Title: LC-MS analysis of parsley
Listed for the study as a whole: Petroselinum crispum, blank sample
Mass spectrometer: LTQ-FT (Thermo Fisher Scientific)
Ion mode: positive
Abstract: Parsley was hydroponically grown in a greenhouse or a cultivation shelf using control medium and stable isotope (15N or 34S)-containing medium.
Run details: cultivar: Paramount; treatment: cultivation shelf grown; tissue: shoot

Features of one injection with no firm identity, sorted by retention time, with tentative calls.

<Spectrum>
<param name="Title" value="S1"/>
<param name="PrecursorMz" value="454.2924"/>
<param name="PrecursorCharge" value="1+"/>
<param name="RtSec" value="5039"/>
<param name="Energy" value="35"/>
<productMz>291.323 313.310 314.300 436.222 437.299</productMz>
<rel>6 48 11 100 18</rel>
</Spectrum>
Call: Tentative composition C21H45NO7P+. This scan alone may not settle the call. Some main peaks are unassigned, so the spectrum may be mixed.

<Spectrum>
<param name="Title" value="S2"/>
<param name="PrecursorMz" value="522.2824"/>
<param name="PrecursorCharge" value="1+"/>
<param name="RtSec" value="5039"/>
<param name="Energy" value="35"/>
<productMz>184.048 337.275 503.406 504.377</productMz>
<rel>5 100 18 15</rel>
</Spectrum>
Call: Tentative composition C24H45NO9P+. Likely class: Glycerophospholipids. (p = 0.71).
Annotated peaks: 337.275: C21H37O3+

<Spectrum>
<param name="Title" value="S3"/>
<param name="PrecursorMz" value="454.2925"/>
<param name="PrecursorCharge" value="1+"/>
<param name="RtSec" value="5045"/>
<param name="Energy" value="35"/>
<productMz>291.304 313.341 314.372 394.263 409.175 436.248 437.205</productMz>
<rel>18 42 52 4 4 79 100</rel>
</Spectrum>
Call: Tentative composition C21H45NO7P+. This scan alone may not settle the call. Some main peaks are unassigned, so the spectrum may be mixed.

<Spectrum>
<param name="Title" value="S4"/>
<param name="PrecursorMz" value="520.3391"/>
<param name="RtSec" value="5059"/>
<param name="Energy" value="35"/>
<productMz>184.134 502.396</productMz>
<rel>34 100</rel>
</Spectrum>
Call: Tentative composition C26H51NO7P+. Some main peaks are unassigned, so the spectrum may be mixed.

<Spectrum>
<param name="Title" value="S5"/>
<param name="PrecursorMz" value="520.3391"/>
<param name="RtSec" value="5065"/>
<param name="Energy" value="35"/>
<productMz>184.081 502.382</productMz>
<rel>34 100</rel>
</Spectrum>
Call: Tentative composition C26H51NO7P+. Some main peaks are unassigned, so the spectrum may be mixed.

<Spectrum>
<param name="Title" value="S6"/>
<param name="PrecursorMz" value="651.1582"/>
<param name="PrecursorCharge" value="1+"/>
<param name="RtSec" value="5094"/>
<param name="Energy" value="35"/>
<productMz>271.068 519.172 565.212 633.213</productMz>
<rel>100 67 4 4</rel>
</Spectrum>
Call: Candidate ion formulas, none certain: C24H38NaO15P2+ (84% of fragment height); C26H37O15P2+ (84% of fragment height).

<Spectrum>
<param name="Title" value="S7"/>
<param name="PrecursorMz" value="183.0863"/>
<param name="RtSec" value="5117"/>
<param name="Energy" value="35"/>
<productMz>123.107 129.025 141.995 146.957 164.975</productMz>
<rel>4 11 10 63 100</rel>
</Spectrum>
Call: Tentative composition C6H15O6+. Some main peaks are unassigned, so the spectrum may be mixed.

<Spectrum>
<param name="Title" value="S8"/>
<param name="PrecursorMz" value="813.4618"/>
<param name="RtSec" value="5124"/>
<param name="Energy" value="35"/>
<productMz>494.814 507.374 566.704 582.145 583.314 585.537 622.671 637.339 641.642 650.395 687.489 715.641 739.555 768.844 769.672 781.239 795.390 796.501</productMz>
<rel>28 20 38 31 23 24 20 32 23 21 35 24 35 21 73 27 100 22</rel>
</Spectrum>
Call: Tentative composition C42H69O15+. Some main peaks are unassigned, so the spectrum may be mixed.

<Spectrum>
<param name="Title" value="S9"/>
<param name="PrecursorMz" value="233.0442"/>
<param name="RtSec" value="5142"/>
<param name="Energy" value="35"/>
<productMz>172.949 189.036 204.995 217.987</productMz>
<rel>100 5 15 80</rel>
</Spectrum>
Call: Likely inorganic or metal-containing ion. This scan alone may not settle the call. (p = 0.78)

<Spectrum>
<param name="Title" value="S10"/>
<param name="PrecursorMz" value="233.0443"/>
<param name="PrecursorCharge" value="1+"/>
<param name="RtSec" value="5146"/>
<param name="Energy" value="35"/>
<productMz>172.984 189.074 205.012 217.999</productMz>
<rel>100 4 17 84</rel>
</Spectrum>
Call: Likely inorganic or metal-containing ion. This scan alone may not settle the call. (p = 0.78)

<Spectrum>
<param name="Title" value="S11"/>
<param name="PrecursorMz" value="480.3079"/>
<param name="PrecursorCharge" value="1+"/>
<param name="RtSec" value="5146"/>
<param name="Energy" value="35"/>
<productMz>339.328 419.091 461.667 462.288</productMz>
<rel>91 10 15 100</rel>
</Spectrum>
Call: Tentative composition C23H47NO7P+. This scan alone may not settle the call. Some main peaks are unassigned, so the spectrum may be mixed.

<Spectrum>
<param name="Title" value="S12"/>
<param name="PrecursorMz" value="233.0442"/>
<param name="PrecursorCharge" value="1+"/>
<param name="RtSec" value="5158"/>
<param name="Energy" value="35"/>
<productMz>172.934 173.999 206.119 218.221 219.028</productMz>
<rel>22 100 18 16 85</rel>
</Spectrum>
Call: Likely inorganic or metal-containing ion. This scan alone may not settle the call. (p = 0.78)

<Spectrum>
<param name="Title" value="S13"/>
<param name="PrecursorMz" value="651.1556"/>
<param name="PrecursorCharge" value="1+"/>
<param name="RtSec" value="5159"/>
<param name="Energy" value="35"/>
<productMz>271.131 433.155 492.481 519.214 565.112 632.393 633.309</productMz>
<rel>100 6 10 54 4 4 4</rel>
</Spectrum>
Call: Candidate ion formulas, none certain: C21H37N2O17P2+ (69% of fragment height).

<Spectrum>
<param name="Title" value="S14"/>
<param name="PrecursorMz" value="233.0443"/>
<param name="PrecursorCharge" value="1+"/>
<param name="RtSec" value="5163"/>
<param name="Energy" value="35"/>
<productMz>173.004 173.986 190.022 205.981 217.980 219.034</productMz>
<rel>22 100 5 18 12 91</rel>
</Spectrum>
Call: Likely inorganic or metal-containing ion. This scan alone may not settle the call. (p = 0.78)

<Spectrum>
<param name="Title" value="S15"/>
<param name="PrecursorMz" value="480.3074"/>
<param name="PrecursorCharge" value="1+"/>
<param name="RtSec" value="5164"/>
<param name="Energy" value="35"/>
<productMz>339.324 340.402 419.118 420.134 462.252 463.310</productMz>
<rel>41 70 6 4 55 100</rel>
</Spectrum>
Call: Tentative composition C23H47NO7P+. This scan alone may not settle the call.

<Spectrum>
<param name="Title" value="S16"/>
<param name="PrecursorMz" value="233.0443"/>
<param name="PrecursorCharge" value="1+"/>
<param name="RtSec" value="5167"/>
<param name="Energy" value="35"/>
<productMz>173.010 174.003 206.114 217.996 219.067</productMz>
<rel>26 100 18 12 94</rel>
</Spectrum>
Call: Likely inorganic or metal-containing ion. This scan alone may not settle the call. (p = 0.78)

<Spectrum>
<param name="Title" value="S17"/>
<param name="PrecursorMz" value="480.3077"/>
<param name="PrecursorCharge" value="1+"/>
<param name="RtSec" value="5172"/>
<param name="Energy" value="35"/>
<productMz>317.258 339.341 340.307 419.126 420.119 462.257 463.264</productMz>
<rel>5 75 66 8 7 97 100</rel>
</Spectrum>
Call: Tentative composition C23H47NO7P+. This scan alone may not settle the call. Some main peaks are unassigned, so the spectrum may be mixed.

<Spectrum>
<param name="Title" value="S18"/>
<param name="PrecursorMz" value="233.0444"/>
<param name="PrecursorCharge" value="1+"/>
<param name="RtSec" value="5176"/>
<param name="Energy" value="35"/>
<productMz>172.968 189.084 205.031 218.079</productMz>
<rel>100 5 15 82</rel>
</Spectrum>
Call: Likely inorganic or metal-containing ion. This scan alone may not settle the call. (p = 0.78)

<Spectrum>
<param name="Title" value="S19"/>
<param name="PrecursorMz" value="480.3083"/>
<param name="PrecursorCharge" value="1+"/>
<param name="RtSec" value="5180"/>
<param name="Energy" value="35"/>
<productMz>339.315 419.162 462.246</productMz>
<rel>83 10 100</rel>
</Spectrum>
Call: Tentative composition C23H47NO7P+. Some main peaks are unassigned, so the spectrum may be mixed.

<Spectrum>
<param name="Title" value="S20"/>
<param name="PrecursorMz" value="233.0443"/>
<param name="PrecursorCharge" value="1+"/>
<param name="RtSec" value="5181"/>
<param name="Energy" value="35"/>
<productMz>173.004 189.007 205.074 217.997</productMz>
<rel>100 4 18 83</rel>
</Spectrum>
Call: Likely inorganic or metal-containing ion. This scan alone may not settle the call. (p = 0.78)

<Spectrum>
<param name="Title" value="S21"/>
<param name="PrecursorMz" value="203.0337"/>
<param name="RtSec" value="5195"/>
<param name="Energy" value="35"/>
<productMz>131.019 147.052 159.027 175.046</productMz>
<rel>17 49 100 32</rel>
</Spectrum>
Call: Likely inorganic or metal-containing ion. This scan alone may not settle the call. (p = 0.78)

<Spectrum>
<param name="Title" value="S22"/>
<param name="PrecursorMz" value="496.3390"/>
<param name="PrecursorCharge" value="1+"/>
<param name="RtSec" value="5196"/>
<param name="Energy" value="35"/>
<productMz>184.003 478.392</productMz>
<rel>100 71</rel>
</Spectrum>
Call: Tentative composition C24H51NO7P+.

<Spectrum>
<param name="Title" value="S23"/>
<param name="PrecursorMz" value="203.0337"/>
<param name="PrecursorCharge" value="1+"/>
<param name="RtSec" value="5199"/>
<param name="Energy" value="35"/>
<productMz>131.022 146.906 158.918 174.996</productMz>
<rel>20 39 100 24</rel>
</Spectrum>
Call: Likely inorganic or metal-containing ion. This scan alone may not settle the call. (p = 0.78)

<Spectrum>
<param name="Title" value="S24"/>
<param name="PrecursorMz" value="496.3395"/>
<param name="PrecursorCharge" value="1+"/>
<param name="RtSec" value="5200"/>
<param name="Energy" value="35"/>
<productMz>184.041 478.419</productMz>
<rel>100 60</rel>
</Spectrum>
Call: Tentative composition C24H51NO7P+. This scan alone may not settle the call.

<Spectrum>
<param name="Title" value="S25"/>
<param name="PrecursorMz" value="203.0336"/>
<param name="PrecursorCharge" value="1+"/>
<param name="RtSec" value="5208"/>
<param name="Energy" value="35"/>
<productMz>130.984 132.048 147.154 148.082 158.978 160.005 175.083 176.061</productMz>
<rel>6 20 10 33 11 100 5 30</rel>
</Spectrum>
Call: Likely inorganic or metal-containing ion. This scan alone may not settle the call. (p = 0.78)
